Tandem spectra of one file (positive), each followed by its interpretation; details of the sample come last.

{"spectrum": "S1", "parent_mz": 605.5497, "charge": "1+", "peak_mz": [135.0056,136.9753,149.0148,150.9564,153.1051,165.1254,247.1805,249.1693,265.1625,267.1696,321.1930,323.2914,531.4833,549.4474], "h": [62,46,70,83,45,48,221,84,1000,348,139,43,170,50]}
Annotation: Composition C39H73O4+; not identified further. This scan alone may not settle the call. Much of the strong signal is not assigned to this ion. tR 1117 s.

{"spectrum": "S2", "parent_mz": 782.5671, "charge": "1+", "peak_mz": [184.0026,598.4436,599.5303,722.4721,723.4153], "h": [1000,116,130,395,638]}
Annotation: Likely the lipid PC 36:4 (C44H80NO8P, [M+H]+). This scan alone may not settle the call. tR 1143 s.

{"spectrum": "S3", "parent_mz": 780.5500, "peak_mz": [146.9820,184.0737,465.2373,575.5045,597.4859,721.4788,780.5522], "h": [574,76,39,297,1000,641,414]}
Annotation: C42H80NNaO8P+; most likely C42H80NO8P as [M+Na]+. No structure assigned. tR 1149 s.

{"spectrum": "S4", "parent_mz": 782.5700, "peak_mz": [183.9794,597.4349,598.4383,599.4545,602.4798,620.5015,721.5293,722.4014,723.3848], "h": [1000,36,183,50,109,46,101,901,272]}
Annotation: Ion formula probably C44H81NO8P+. This scan alone may not settle the call. tR 1163 s.

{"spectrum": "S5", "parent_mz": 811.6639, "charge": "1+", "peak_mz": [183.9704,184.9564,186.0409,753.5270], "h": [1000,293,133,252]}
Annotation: Ion formula probably C47H92N2O6P+. This scan alone may not settle the call. Much of the strong signal is not assigned to this ion. tR 1166 s.

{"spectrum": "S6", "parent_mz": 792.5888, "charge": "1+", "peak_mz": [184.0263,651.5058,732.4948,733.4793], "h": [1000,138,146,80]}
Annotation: Ion formula probably C46H83NO7P+. Much of the strong signal is not assigned to this ion. tR 1170 s.

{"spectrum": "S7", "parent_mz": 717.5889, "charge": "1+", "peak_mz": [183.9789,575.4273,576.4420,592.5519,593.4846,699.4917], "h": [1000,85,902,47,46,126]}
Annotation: Ion formula probably C40H82N2O6P+. This scan alone may not settle the call. tR 1171 s.

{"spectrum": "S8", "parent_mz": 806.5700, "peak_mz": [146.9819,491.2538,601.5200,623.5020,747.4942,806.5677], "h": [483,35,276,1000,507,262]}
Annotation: Likely the lipid PC 36:3 (C44H82NO8P, [M+Na]+). tR 1175 s.

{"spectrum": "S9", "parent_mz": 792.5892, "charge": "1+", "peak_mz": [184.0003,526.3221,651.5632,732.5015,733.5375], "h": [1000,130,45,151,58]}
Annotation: Likely the lipid PC O-38:6 (C46H82NO7P, [M+H]+). This scan alone may not settle the call. tR 1196 s.

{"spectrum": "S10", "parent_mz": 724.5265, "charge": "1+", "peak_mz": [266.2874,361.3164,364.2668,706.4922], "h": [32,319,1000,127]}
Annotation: Ion formula probably C41H75NO7P+. This scan alone may not settle the call. tR 1208 s.

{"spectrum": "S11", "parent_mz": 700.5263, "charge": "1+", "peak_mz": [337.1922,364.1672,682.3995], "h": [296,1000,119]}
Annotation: Likely the lipid PE 34:1 (C39H76NO8P, [M+H-H2O]+). tR 1230 s.

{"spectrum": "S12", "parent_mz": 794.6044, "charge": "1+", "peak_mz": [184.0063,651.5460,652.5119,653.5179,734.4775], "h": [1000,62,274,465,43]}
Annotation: Ion formula probably C46H85NO7P+. This scan alone may not settle the call. tR 1234 s.

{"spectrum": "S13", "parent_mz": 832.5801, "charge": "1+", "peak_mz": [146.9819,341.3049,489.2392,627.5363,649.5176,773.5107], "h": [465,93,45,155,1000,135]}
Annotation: A weak lead: PC 38:4, C46H84NO8P, [M+Na]+. tR 1244 s.

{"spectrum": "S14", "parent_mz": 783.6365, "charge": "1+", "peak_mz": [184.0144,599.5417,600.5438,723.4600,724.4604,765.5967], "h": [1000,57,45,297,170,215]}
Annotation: Ion formula probably C45H88N2O6P+. This scan alone may not settle the call. tR 1246 s.

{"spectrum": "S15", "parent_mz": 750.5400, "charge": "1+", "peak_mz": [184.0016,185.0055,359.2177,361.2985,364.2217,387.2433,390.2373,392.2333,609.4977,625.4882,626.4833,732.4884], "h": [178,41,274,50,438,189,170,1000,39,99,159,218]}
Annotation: Ion formula probably C43H77NO7P+. This scan alone may not settle the call. tR 1252 s.

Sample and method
Sample origin: Homo sapiens
Mass spectrometer: LTQ Velos ETD
This injection: material: blood plasma; clinical group: undiagnosed disease network participant (proband or relative); method: LC-MS/MS lipidomics, positive mode
Project: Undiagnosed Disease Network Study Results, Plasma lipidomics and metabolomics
